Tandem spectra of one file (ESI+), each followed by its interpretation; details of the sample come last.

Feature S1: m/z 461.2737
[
81.069; 2%
83.085; 2%
89.060; 3% C4H9O2+
93.070; 2%
95.086; 2%
107.086; 3% C8H11+
109.065; 2%
109.101; 2%
119.086; 2%
123.081; 2%
125.096; 3% C8H13O+
133.101; 2%
213.111; 2%
227.127; 3% C10H20NaO4+
371.240; 4% C18H36NaO6+ (loss of C3H6O3)
389.251; 76% C18H38NaO7+ (loss of C3H4O2)
390.254; 19%
461.272; 100% precursor
]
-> C21H42NaO9+; most likely C21H42O9 as [M+Na]+. No structure assigned. A better scan would help confirm this. Observed at 3.7 min.
Possible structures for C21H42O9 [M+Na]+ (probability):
0.31 CCCCCCOCCOCCOCCOCCOCCOCCOCCC(=O)O
0.14 CC(O)COC(C)COC(C)COC(C)COC(C)COC(C)COCCC(=O)O
0.55 none of these

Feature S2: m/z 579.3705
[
80.055; 7%
81.070; 3% C6H9+
87.045; 12% C4H7O2+
89.060; 43% C4H9O2+
93.070; 3% C7H9+
95.051; 3%
102.068; 7%
103.039; 3% C4H7O3+
105.070; 3% C8H9+
107.087; 3%
117.091; 3% C6H13O2+
123.081; 2% C8H11O+
124.081; 5%
125.096; 4% C8H13O+
133.086; 23%
146.094; 3%
177.112; 9% C8H17O4+
579.372; 100% precursor
]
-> C27H56NaO11+; most likely C27H56O11 as [M+Na]+. No structure assigned. This ion alone may not settle the call. Observed at 3.7 min.

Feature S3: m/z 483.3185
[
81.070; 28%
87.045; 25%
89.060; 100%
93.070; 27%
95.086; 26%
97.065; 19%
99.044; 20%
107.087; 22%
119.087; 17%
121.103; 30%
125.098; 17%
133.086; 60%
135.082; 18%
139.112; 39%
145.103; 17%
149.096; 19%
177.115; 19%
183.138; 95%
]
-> By mass alone: 99.044 C5H7O2+, 97.065 C6H9O+, 95.086 C7H11+, 93.070 C7H9+, 89.060 C4H9O2+, 87.045 C4H7O2+, 81.070 C6H9+. Observed at 3.6 min.

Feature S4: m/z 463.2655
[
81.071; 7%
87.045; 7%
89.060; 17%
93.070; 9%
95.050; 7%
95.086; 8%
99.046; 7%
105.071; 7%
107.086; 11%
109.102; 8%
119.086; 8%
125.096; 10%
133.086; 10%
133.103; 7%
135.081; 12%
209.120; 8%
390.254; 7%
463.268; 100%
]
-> By mass alone: 119.086 C9H11+, 109.102 C8H13+, 107.086 C8H11+, 95.086 C7H11+, 95.050 C6H7O+, 93.070 C7H9+, 89.060 C4H9O2+, 87.045 C4H7O2+. Observed at 3.6 min.

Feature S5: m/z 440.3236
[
81.070; 3%
87.045; 3%
87.081; 2%
89.060; 3%
97.065; 20% C6H9O+
99.081; 3%
101.097; 3%
107.086; 3%
115.076; 100% C6H11O2+
116.079; 8%
117.091; 40% C6H13O2+
131.070; 3%
149.096; 2%
173.118; 6% C9H17O3+
175.133; 17% C9H19O3+
197.079; 2%
233.175; 7% C12H25O4+
425.311; 3%
]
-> Ion formula probably C21H46NO8+. A better scan would help confirm this. Observed at 3.7 min.

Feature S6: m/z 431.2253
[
81.070; 58% C6H9+
83.050; 35% C5H7O+
83.086; 38% C6H11+
89.060; 39% C4H9O2+
95.086; 49% C7H11+
101.060; 35% C5H9O2+
107.086; 48% C8H11+
111.044; 65% C6H7O2+
123.081; 79% C8H11O+
125.096; 80% C8H13O+
129.055; 49% C6H9O3+
135.080; 55% C9H11O+
143.120; 41%
173.099; 35%
185.132; 56%
189.112; 54% C9H17O4+
227.127; 100% C12H19O4+
413.217; 48% C21H33O8+ (loss of H2O)
]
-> Ion formula probably C21H35O9+. A better scan would help confirm this. Observed at 3.8 min.

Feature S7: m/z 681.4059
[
79.055; 1% C6H7+
80.056; 1%
81.071; 1%
83.050; 1% C5H7O+
87.045; 6% C4H7O2+
89.060; 18% C4H9O2+
95.050; 1% C6H7O+
102.069; 2%
103.040; 2%
107.086; 2% C8H11+
109.066; 1%
117.091; 1% C6H13O2+
124.081; 1%
133.086; 10%
177.112; 3% C8H17O4+
184.073; 2% C9H12O4+•
212.201; 1%
681.403; 100% precursor
]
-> C31H62NaO14+; most likely C31H62O14 as [M+Na]+. No structure assigned. This ion alone may not settle the call. Observed at 3.7 min.

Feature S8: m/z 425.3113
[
81.071; 10% C6H9+
93.070; 8% C7H9+
95.086; 7% C7H11+
97.065; 7% C6H9O+
99.045; 8% C5H7O2+
99.081; 9% C6H11O+
105.070; 7% C8H9+
107.087; 12%
109.065; 8% C7H9O+
109.102; 8% C8H13+
115.076; 17% C6H11O2+
117.091; 100% C6H13O2+
119.086; 7% C9H11+
133.101; 7%
147.117; 6% C11H15+
149.096; 11% C10H13O+
175.133; 26% C9H19O3+
233.178; 7%
]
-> [M+H]+ of C21H44O8; probably PPG (7), CC(O)COC(C)COC(C)COC(C)COC(C)COC(C)COC(C)CO or a near isomer. Likely class: Organooxygen compounds. Observed at 3.7 min.
Possible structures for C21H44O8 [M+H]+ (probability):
0.33 PPG (7), CC(O)COC(C)COC(C)COC(C)COC(C)COC(C)COC(C)CO
0.05 OCCCOCCCOCCCOCCCOCCCOCCCOCCCO
0.04 CC(O)COCC(C)OCC(C)OCC(C)OCC(C)OCC(C)OCC(C)O
0.58 none of these

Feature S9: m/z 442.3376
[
81.071; 2%
89.060; 1%
97.065; 2%
99.081; 6% C6H11O+
101.096; 4%
115.076; 14% C6H11O2+
116.079; 1%
117.091; 100% C6H13O2+
118.095; 7%
157.122; 2%
175.133; 42% C9H19O3+
176.136; 5%
233.175; 14% C12H25O4+
234.178; 3%
251.184; 1%
291.217; 3%
425.311; 12% C21H45O8+ (loss of NH3)
426.315; 3%
]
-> Likely PPG (7), CC(O)COC(C)COC(C)COC(C)COC(C)COC(C)COC(C)CO (C21H44O8, [M+NH4]+). Likely class: Organooxygen compounds. Observed at 3.7 min.
Possible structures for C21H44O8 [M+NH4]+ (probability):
0.76 PPG (7), CC(O)COC(C)COC(C)COC(C)COC(C)COC(C)COC(C)CO
0.04 CC(O)COCC(C)OCC(C)OCC(C)OCC(C)OCC(C)OCC(C)O
0.20 none of these

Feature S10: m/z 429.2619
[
81.071; 15% C6H9+
89.060; 14%
93.070; 10% C7H9+
95.086; 14% C7H11+
97.102; 10% C7H13+
105.070; 9% C8H9+
107.086; 13% C8H11+
109.102; 9% C8H13+
116.071; 8%
119.086; 9% C9H11+
123.081; 22% C8H11O+
125.096; 21% C8H13O+
135.081; 8% C9H11O+
185.132; 18%
189.115; 13%
227.127; 28% C12H19O4+
413.217; 13%
429.262; 100% precursor
]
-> Ion formula probably C24H38NaO5+. Observed at 3.8 min.

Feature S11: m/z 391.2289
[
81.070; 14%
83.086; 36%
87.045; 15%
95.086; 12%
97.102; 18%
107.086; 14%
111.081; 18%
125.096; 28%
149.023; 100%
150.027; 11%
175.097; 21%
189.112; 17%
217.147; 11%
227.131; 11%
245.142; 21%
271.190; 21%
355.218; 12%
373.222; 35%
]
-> By mass alone: 111.081 C7H11O+, 107.086 C8H11+, 97.102 C7H13+, 95.086 C7H11+, 87.045 C4H7O2+, 83.086 C6H11+, 81.070 C6H9+. Observed at 3.6 min.

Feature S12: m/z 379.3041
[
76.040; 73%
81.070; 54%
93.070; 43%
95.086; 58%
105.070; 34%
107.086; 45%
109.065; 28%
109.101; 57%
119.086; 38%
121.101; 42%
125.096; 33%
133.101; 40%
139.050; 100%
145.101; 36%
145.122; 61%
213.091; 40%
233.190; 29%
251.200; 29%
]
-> By mass alone: 145.101 C11H13+, 139.050 C6H7N2O2+, 121.101 C9H13+, 119.086 C9H11+, 109.101 C8H13+, 109.065 C7H9O+, 107.086 C8H11+, 105.070 C8H9+, 95.086 C7H11+, 93.070 C7H9+, 81.070 C6H9+, 76.040 C2H6NO2+. Observed at 3.6 min.

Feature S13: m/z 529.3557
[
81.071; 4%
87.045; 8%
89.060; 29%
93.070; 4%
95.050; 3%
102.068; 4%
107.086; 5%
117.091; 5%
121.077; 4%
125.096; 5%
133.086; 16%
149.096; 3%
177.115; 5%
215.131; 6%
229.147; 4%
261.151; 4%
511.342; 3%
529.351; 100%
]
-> By mass alone: 125.096 C8H13O+, 117.091 C6H13O2+, 107.086 C8H11+, 95.050 C6H7O+, 93.070 C7H9+, 89.060 C4H9O2+, 87.045 C4H7O2+, 81.071 C6H9+. Observed at 3.7 min.

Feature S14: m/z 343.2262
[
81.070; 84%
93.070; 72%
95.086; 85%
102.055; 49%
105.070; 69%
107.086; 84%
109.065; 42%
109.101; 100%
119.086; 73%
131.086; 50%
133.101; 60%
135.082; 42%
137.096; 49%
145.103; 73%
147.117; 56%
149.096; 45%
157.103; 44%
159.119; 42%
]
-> By mass alone: 147.117 C11H15+, 131.086 C10H11+, 119.086 C9H11+, 109.101 C8H13+, 109.065 C7H9O+, 107.086 C8H11+, 105.070 C8H9+, 102.055 C4H8NO2+, 95.086 C7H11+, 93.070 C7H9+, 81.070 C6H9+. Observed at 3.6 min.

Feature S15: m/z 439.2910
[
81.070; 7% C6H9+
87.045; 8% C4H7O2+
89.060; 7% C4H9O2+
93.070; 7% C7H9+
95.050; 7% C6H7O+
95.086; 6% C7H11+
97.065; 10% C6H9O+
99.044; 6% C5H7O2+
103.076; 16% C5H11O2+
105.070; 6% C8H9+
107.086; 8% C8H11+
115.076; 30% C6H11O2+
117.091; 29% C6H13O2+
125.098; 6%
131.070; 100% C6H11O3+
132.074; 7%
149.096; 6% C10H13O+
175.133; 10% C9H19O3+
]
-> C21H43O9+; most likely C21H42O9 as [M+H]+. No structure assigned. Likely class: Organooxygen compounds. Observed at 3.6 min.
Possible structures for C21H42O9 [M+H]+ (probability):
0.15 CC(O)COC(C)COC(C)COC(C)COC(C)COC(C)COC(C)C(=O)O (in silico)
0.09 CC(O)COC(C)COC(C)COC(C)COC(C)COC(C)COCCC(=O)O
0.76 none of these

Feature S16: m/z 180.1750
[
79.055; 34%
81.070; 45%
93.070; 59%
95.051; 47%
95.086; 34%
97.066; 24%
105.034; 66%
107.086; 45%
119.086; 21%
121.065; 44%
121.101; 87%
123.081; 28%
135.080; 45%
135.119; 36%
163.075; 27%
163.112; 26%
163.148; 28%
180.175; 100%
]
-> The ion is C12H22N+. May be an in-source fragment. Much of the strong signal is not assigned to this ion. Observed at 3.8 min.

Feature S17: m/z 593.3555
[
80.055; 6%
87.045; 13% C4H7O2+
89.060; 39% C4H9O2+
93.070; 3% C7H9+
95.050; 3% C6H7O+
95.086; 3% C7H11+
102.069; 6%
103.041; 3%
107.086; 4% C8H11+
117.091; 3% C6H13O2+
119.087; 3%
124.081; 4%
125.096; 3% C8H13O+
133.086; 24%
135.080; 3% C9H11O+
167.070; 3% C9H11O3+
177.112; 9% C8H17O4+
593.351; 100% precursor
]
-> Ion formula probably C29H53O12+. A better scan would help confirm this. Observed at 3.6 min.
Possible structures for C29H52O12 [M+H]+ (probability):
0.24 CCC(C=C(C)C1CC(OC)CC(O)C(C)(C)C2(O)OC(CC(OC)C(OCOC)C(=O)O1)CC(OC)C2O)CO
0.05 CC1OC(OC2C(C)OC(OC3C(C)OC(OC4C(C)OC(O)C(C)C4O)C(C)C3O)C(C)C2C)C(C)C(O)C1O
0.05 COC1CC(C)OC(C)C1OC1CC(OC)C(OC2CC(CO)C(OC3CC(CO)C(O)C(C)O3)C(C)O2)C(C)O1
0.03 COC1CC(OC2C(C)OC(OC3C(C)OC(OC4C(C)OC(C)CC4OC)CC3OC)CC2OC)OC(C)C1O
0.63 none of these

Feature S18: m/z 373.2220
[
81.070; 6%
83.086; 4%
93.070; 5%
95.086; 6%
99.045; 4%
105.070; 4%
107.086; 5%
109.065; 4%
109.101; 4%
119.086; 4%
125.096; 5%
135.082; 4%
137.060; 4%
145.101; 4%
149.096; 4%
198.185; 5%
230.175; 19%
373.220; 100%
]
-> By mass alone: 145.101 C11H13+, 119.086 C9H11+, 109.101 C8H13+, 109.065 C7H9O+, 107.086 C8H11+, 105.070 C8H9+, 99.045 C5H7O2+, 95.086 C7H11+, 93.070 C7H9+, 83.086 C6H11+, 81.070 C6H9+. Observed at 3.7 min.

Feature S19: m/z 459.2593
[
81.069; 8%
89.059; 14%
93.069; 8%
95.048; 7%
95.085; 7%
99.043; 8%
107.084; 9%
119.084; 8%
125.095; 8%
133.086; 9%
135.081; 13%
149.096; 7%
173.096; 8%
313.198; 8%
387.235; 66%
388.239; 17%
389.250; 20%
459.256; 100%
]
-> Unknown. Observed at 3.8 min.

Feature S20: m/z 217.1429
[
79.055; 13% C6H7+
81.070; 22% C6H9+
83.050; 16% C5H7O+
83.086; 12% C6H11+
93.070; 23% C7H9+
95.086; 21% C7H11+
97.065; 28% C6H9O+
107.086; 29% C8H11+
121.101; 13% C9H13+ (loss of C2H8O4)
131.086; 12% C10H11+ (loss of CH10O4)
135.117; 100% C10H15+ (loss of CH6O4)
136.120; 12%
145.101; 18% C11H13+ (loss of H8O4)
153.127; 61% C10H17O+ (loss of CH2O2 + H2O)
157.101; 13%
159.117; 12%
163.112; 12% C11H15O+ (loss of 3 H2O)
217.143; 67% precursor
]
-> Likely Undecanedioic acid, O=C(O)CCCCCCCCCC(=O)O (C11H20O4, [M+H]+). Likely class: Fatty Acyls. Observed at 3.6 min.
Possible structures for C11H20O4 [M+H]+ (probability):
0.75 Undecanedioic acid, O=C(O)CCCCCCCCCC(=O)O
0.25 none of these

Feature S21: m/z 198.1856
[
79.055; 28% C6H7+
81.071; 50% C6H9+
83.086; 80% C6H11+
93.070; 49% C7H9+
95.050; 38% C6H7O+
95.086; 53% C7H11+
97.065; 45% C6H9O+
97.102; 51% C7H13+
100.076; 42% C5H10NO+ (loss of C7H14)
107.086; 65% C8H11+ (loss of C4H13NO)
111.081; 37% C7H11O+ (loss of C5H13N)
121.103; 32%
135.117; 43% C10H15+ (loss of C2H9NO)
140.047; 69%
157.101; 48%
163.148; 62% C12H19+ (loss of H2O + NH3)
181.159; 46% C12H21O+ (loss of NH3)
198.185; 100% precursor
]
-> C12H24NO+; most likely C12H23NO as [M+H]+. No structure assigned. Observed at 3.8 min.

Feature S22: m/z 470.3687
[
89.060; 6% C4H9O2+
99.081; 5% C6H11O+
101.097; 4%
115.076; 13% C6H11O2+
117.091; 100% C6H13O2+
118.095; 8%
133.086; 3%
175.133; 52% C9H19O3+
176.136; 7%
233.175; 20% C12H25O4+
234.178; 3%
251.186; 3%
291.217; 4%
309.148; 6%
425.311; 18% C21H45O8+ (loss of C2H7N)
426.314; 6%
447.347; 3%
470.369; 3% precursor
]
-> C23H52NO8+; most likely C23H48O8 as [M+NH4]+. No structure assigned. Observed at 3.6 min.
Possible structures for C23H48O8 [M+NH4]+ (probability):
0.37 CCOCC(C)OCC(C)OCC(C)OCC(C)OCC(C)OCC(C)OCC(C)O
0.09 CCOC(C)COC(C)COC(C)COC(C)COC(C)COC(C)COC(C)CO
0.54 none of these

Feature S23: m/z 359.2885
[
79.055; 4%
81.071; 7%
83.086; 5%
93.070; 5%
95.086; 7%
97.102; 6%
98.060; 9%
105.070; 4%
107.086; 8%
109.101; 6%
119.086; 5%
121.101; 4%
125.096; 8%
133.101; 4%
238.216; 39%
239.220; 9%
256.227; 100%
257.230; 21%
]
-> By mass alone: 109.101 C8H13+, 107.086 C8H11+, 98.060 C5H8NO+, 97.102 C7H13+, 95.086 C7H11+, 83.086 C6H11+, 81.071 C6H9+. Tentative formulas, best first: C19H39N2O4+ 0.13. Observed at 3.6 min.

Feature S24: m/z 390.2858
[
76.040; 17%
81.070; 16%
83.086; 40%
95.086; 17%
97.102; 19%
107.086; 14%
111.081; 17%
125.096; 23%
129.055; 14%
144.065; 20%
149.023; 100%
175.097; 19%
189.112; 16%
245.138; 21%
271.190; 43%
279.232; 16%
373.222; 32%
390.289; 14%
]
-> By mass alone: 144.065 C6H10NO3+, 111.081 C7H11O+, 107.086 C8H11+, 97.102 C7H13+, 95.086 C7H11+, 83.086 C6H11+, 81.070 C6H9+, 76.040 C2H6NO2+. Observed at 3.6 min.

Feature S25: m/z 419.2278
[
83.086; 71% C6H11+
97.102; 47% C7H13+
101.060; 25% C5H9O2+
111.044; 37% C6H7O2+
111.081; 45% C7H11O+
125.096; 75% C8H13O+
129.055; 49% C6H9O3+
147.065; 36% C6H11O4+
157.086; 29% C8H13O3+
175.096; 75% C8H15O4+
189.112; 74% C9H17O4+
201.112; 60% C10H17O4+
213.112; 85% C11H17O4+
227.128; 100% C12H19O4+
231.122; 82% C11H19O5+
245.138; 81% C12H21O5+
383.206; 25% C20H31O7+ (loss of 2 H2O)
401.217; 58% C20H33O8+ (loss of H2O)
]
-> Ion formula probably C20H35O9+. Observed at 3.8 min.

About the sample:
Species: Homo sapiens
Mass spectrometer: Q Exactive
Study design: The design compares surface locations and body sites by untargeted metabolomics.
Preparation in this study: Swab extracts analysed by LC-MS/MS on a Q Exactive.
Material: skin swab
Area: right
Study: MS Human habitat Group 3
Tags: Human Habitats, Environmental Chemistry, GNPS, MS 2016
